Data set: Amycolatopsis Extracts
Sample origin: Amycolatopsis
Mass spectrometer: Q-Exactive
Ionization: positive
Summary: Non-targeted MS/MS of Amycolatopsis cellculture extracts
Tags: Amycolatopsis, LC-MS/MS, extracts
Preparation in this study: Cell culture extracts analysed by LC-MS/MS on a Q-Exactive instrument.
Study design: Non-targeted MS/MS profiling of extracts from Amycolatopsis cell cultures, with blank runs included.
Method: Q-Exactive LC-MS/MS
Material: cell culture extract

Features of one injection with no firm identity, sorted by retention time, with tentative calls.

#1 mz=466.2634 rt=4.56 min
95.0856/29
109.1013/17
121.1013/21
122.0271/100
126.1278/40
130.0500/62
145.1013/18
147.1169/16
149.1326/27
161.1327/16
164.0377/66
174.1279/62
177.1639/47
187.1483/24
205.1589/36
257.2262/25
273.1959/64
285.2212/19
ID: Peaks explained: 174.1279 C12H16N+, 164.0377 C5H10NO3S+, 130.0500 C5H8NO3+, 122.0271 C3H8NO2S+. Likely formula C25H39NO5S ([M+H]+, ion C25H40NO5S+). (p = 0.74)

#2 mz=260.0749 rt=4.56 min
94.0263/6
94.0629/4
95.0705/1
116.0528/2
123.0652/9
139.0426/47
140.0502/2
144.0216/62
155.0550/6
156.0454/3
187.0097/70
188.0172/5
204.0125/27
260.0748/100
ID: Precursor loses C4H8 to 204.0125. Ranked ion formulas (unconfirmed): C14H14NO2S+ (69% of fragment height).

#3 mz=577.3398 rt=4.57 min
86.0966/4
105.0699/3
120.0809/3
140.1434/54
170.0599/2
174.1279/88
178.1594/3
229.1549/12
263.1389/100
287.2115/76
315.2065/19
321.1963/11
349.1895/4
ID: Low-mass fragments fit 174.1279 C12H16N+, 140.1434 C9H18N+.
